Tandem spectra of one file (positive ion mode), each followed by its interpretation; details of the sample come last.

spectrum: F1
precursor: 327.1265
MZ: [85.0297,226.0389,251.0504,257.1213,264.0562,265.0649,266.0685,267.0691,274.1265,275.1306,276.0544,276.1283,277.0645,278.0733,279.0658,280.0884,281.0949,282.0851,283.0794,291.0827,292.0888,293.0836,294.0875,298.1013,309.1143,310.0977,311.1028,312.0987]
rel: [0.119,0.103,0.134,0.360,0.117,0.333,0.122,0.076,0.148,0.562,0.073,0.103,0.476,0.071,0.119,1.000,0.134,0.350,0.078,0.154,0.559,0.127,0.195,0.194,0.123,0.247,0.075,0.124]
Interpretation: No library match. Formula candidates: C20H15N4O+ (63% of fragment height). Top candidate: [M+H]+ of C20H14N4O. Assuming C20H15N4O+: assigned ions: 310.0977 C20H12N3O+, 309.1143 C20H13N4+, 280.0884 C19H10N3+. Neutral losses: H2O + NH3 to 292.0888. Retention time: 2.9 min.

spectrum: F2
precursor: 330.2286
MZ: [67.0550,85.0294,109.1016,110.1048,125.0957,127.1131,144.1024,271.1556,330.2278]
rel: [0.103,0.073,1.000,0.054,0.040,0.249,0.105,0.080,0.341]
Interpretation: Ion C17H32NO5+, likely [M+H]+ of C17H31NO5; structure open. Estimated probability 0.87. Retention time: 3.8 min.
Peak assignments: 67.0550 C5H7+ | 85.0294 C4H5O2+ | 109.1016 C8H13+ | 125.0957 C8H13O+ | 127.1131 C8H15O+ | 144.1024 C7H14NO2+ (C10H18O3 lost) | 271.1556 C14H23O5+ (C3H9N lost) | 330.2278 C17H32NO5+ precursor

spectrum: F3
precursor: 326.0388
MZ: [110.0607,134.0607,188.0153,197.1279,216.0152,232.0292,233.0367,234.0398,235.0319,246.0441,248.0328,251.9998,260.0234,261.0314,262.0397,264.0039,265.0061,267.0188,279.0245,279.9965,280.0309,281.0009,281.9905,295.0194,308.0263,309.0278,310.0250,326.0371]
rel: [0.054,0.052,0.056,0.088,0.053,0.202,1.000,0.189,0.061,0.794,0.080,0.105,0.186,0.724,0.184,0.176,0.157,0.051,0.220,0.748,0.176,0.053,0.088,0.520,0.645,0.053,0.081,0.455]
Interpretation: [M+H]+ of C11H11N5O3S2, probably Urothion, CSc1c(C(O)CO)sc2nc3nc(N)[nH]c(=O)c3nc12. Estimated probability 0.77. Retention time: 1.6 min.
Peak assignments: 110.0607 C6H8NO+ | 134.0607 C8H8NO+ (C3H4N4O2S2 lost) | 232.0292 C9H6N5OS+ (C2H6O2S lost) | 233.0367 C9H7N5OS+• | 261.0314 C10H7N5O2S+• | 262.0397 C10H8N5O2S+ (CH4OS lost) | 279.0245 C10H9N5OS2+• | 279.9965 C9H6N5O2S2+ (C2H6O lost) | 295.0194 C10H9N5O2S2+• | 326.0371 C11H12N5O3S2+ precursor
Candidates for C11H11N5O3S2 [M+H]+, with the chance of each: Urothion, CSc1c(C(O)CO)sc2nc3nc(N)[nH]c(=O)c3nc12 (0.77) | something else (0.23)

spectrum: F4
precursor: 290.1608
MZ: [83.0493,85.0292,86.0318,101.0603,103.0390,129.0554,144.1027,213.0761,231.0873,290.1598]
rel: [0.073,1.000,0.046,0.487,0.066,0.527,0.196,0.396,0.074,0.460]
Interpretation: A weak lead: CAR 6:1;O2, C13H23NO6, [M+H]+. Estimated probability 0.75. Retention time: 0.7 min.
Peak assignments: 83.0493 C5H7O+ | 85.0292 C4H5O2+ | 101.0603 C5H9O2+ (C8H15NO4 lost) | 103.0390 C4H7O3+ (C9H17NO3 lost) | 129.0554 C6H9O3+ (C7H15NO3 lost) | 144.1027 C7H14NO2+ (C6H10O4 lost) | 213.0761 C10H13O5+ (C3H11NO lost) | 231.0873 C10H15O6+ (C3H9N lost) | 290.1598 C13H24NO6+ precursor

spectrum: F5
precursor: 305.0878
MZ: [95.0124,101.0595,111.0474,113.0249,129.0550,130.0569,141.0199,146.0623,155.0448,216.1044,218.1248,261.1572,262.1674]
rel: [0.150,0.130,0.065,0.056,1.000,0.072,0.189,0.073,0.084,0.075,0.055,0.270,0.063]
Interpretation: Ion C12H17O9+, likely [M+H]+ of C12H16O9; structure open. A better scan would help confirm this. Estimated probability 0.72. Retention time: 0.8 min.
Peak assignments: 95.0124 C5H3O2+ | 101.0595 C5H9O2+ | 129.0550 C6H9O3+ (C6H8O6 lost)
Candidates for C12H16O9 [M+H]+, with the chance of each: CC1=C(OC2OC(C(=O)O)C(O)C(O)C2O)C(=O)C(C)O1 (in silico) (0.11) | something else (0.89)

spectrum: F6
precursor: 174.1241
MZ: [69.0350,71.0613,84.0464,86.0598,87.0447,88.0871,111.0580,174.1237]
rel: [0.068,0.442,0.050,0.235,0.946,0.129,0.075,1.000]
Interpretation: Ion C7H16N3O2+, likely [M+H]+ of C7H15N3O2; structure open. Estimated probability 0.89. Retention time: 0.3 min.
Peak assignments: 71.0613 C3H7N2+ (C4H9NO2 lost) | 86.0598 C4H8NO+ (C3H8N2O lost) | 87.0447 C4H7O2+ (C3H9N3 lost) | 88.0871 C3H10N3+ (C4H6O2 lost) | 174.1237 C7H16N3O2+ precursor
Candidates for C7H15N3O2 [M+H]+, with the chance of each: 4-[[amino(dimethylamino)methylidene]amino]butanoic acid, CN(C)C(N)=NCCCC(=O)O (0.13) | something else (0.87)

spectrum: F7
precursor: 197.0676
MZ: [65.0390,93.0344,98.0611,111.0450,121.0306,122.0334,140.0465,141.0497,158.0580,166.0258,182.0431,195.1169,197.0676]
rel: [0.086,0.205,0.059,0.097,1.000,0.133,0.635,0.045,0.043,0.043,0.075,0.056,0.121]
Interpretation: [M+H]+ of C7H8N4O3; best candidate, uncertain: 1,7-dimethyluric acid, Cn1c(=O)[nH]c2[nH]c(=O)n(C)c2c1=O. Retention time: 0.9 min.

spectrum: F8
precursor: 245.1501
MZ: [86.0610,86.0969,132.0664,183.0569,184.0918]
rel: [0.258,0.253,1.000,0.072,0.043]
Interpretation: [M+H]+ of C11H20N2O4; a weak lead is CC(C)CC(N)C(=O)N1CC(O)CC1C(=O)O or something close to it. Likely class: Carboxylic acids and derivatives. Estimated probability 0.70. Retention time: 0.5 min.
Peak assignments: 86.0610 C4H8NO+ (C7H13NO3 lost) | 86.0969 C5H12N+ (C6H9NO4 lost) | 132.0664 C5H10NO3+ (C6H11NO lost)
Candidates for C11H20N2O4 [M+H]+, with the chance of each: CC(C)CC(N)C(=O)N1CC(O)CC1C(=O)O (0.70) | isoleucyl-hydroxyproline, CCC(C)C(N)C(=O)N1CC(O)CC1C(=O)O (0.13) | something else (0.17)

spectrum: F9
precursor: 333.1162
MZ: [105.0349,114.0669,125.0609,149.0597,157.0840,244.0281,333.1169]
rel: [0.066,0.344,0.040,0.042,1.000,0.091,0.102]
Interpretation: Best ion formula, uncertain: C12H22NaO9+. A better scan would help confirm this. Estimated probability 0.69. Retention time: 0.7 min.
Peak assignments: 105.0349 C7H5O+ | 125.0609 C7H9O2+ | 149.0597 C9H9O2+ (C3H13NaO7 lost) | 157.0840 C6H14NaO3+ (C6H8O6 lost) | 333.1169 C12H22NaO9+ precursor

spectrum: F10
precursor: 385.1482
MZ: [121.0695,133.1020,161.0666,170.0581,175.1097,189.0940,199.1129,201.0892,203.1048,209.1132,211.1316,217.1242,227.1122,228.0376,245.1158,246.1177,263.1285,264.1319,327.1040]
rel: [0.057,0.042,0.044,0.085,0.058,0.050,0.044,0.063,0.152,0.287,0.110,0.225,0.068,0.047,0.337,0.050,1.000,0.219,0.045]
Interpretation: Ion C16H26NaO9+, likely [M+Na]+ of C16H26O9; structure open. A better scan would help confirm this. Estimated probability 0.83. Retention time: 3.4 min.
Peak assignments: 133.1020 C10H13+ | 175.1097 C10H16NaO+ | 199.1129 C14H15O+ (C2H11NaO8 lost) | 201.0892 C11H14NaO2+ (C5H12O7 lost) | 203.1048 C11H16NaO2+ (C5H10O7 lost) | 211.1316 C10H20NaO3+ (C6H6O6 lost) | 217.1242 C14H17O2+ (C2H9NaO7 lost) | 245.1158 C13H18NaO3+ (C3H8O6 lost) | 263.1285 C15H19O4+ (CH7NaO5 lost)

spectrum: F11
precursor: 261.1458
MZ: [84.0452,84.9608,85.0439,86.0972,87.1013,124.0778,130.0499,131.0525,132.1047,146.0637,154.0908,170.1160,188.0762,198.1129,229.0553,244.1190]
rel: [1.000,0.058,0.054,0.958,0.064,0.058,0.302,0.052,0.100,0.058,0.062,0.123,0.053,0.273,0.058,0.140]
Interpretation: [M+H]+ of C11H20N2O5; a weak lead is gamma-Glutamylleucine, CC(C)CC(NC(=O)CCC(N)C(=O)O)C(=O)O or something close to it. Likely class: Carboxylic acids and derivatives. Estimated probability 0.56. Retention time: 1.0 min.
Peak assignments: 84.0452 C4H6NO+ (C7H15NO4 lost) | 86.0972 C5H12N+ (C6H9NO5 lost) | 130.0499 C5H8NO3+ (C6H13NO2 lost) | 198.1129 C10H16NO3+ (CH5NO2 lost) | 244.1190 C11H18NO5+ (NH3 lost)
Candidates for C11H20N2O5 [M+H]+, with the chance of each: gamma-Glutamylleucine, CC(C)CC(NC(=O)CCC(N)C(=O)O)C(=O)O (0.56) | gamma-Glu-Ile, CCC(C)C(NC(=O)CCC(N)C(=O)O)C(=O)O (0.15) | 2-[[(4S)-4-amino-4-carboxybutanoyl]amino]hexanoic acid, CCCCC(NC(=O)CCC(N)C(=O)O)C(=O)O (0.08) | something else (0.21)

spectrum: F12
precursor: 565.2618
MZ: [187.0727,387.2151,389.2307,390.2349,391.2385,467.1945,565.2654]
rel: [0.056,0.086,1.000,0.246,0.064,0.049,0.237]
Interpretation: Best ion formula, uncertain: C27H42NaO11+. A better scan would help confirm this. Estimated probability 0.70. Retention time: 3.8 min.
Peak assignments: 387.2151 C21H32NaO5+ (C6H10O6 lost) | 389.2307 C21H34NaO5+ (C6H8O6 lost) | 467.1945 C23H31O10+ (C4H11NaO lost) | 565.2654 C27H42NaO11+ precursor
Candidates for C27H42O11 [M+Na]+, with the chance of each: Cortolone-3-glucuronide, CC12CC(OC3OC(C(=O)O)C(O)C(O)C3O)CCC1CCC1C2C(=O)CC2(C)C1CCC2(O)C(O)CO (0.29) | CC12CCC(O)CC1CCC1C2C(O)CC2(C)C1CCC2(O)C(=O)COC1OC(C(=O)O)C(O)C(O)C1O (0.04) | CC12CCC(OC3OC(C(=O)O)C(O)C(O)C3O)CC1CCC1C2C(O)CC2(C)C1CCC2(O)C(=O)CO (0.03) | something else (0.64)

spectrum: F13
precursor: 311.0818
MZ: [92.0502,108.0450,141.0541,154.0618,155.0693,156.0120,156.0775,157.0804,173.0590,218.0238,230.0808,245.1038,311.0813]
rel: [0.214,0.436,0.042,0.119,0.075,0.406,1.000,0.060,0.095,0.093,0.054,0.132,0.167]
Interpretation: [M+H]+ of C12H14N4O4S, probably Sulfadimethoxine, COc1cc(NS(=O)(=O)c2ccc(N)cc2)nc(OC)n1. Likely class: Benzene and substituted derivatives. Estimated probability 0.79. Retention time: 3.9 min.
Peak assignments: 92.0502 C6H6N+ (*c1ccc(N)cc1) | 108.0450 C6H6NO+ | 154.0618 C6H8N3O2+ (*Nc1cc(OC)nc(OC)n1) | 156.0120 C6H6NO2S+ (*S(=O)(=O)c1ccc(N)cc1) | 156.0775 C6H10N3O2+ (*Nc1cc(OC)nc(OC)n1) | 218.0238 C6H8N3O4S+ (*S(=O)(=O)Nc1cc(OC)nc(OC)n1) | 245.1038 C12H13N4O2+ (H2O2S lost) | 311.0813 C12H15N4O4S+ precursor
Candidates for C12H14N4O4S [M+H]+, with the chance of each: Sulfadimethoxine, COc1cc(NS(=O)(=O)c2ccc(N)cc2)nc(OC)n1 (0.79) | sulphamoprine, COc1cc(OC)nc(NS(=O)(=O)c2ccc(N)cc2)n1 (0.09) | Sulfadoxine, COc1ncnc(NS(=O)(=O)c2ccc(N)cc2)c1OC (0.05) | something else (0.07)

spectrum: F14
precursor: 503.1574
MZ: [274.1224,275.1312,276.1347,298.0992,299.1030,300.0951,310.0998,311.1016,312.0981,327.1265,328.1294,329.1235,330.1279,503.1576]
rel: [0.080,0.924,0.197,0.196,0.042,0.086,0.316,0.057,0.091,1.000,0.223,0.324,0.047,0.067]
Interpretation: [M+H]+ of C25H27ClN2O7; a weak lead is O=C(O)C1OC(Oc2cnc3c(c2)CCc2cc(Cl)ccc2C3=C2CCNCC2)C(O)C(O)C1O or something close to it. Estimated probability 0.54. Retention time: 3.1 min.
Peak assignments: 274.1224 C13H21ClNO3+ | 275.1312 C16H20ClN2+ | 298.0992 C18H17ClNO+ | 310.0998 C19H17ClNO+ (C6H11NO6 lost) | 327.1265 C19H20ClN2O+ (C6H8O6 lost) | 503.1576 C25H28ClN2O7+ precursor
Candidates for C25H27ClN2O7 [M+H]+, with the chance of each: O=C(O)C1OC(Oc2cnc3c(c2)CCc2cc(Cl)ccc2C3=C2CCNCC2)C(O)C(O)C1O (0.54) | something else (0.46)

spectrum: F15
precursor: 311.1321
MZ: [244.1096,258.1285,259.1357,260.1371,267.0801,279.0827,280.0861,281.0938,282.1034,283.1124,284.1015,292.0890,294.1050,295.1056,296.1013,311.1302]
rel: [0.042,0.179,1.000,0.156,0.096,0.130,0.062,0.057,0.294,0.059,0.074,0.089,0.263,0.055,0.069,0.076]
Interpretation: [M+H]+ of C19H19ClN2, probably Desloratadine, Clc1ccc2c(c1)CCc1cccnc1C2=C1CCNCC1. Likely class: Benzazepines. Estimated probability 0.83. Retention time: 3.4 min.
Peak assignments: 259.1357 C19H17N+• | 279.0827 C18H14ClN+• | 294.1050 C19H17ClN+ (NH3 lost) | 311.1302 C19H20ClN2+ precursor
Candidates for C19H19ClN2 [M+H]+, with the chance of each: Desloratadine, Clc1ccc2c(c1)CCc1cccnc1C2=C1CCNCC1 (0.83) | Clc1ccc2c(c1)CCc1ccncc1C2=C1CCNCC1 (0.04) | something else (0.13)

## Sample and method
Sample origin: Homo sapiens
Mass spectrometer: maXis
This injection: treatment: before probiotic supplement; method: C18 RP-UHPLC, positive, Bruker maXis Impact; material: urine; clinical group: pregnant
Study: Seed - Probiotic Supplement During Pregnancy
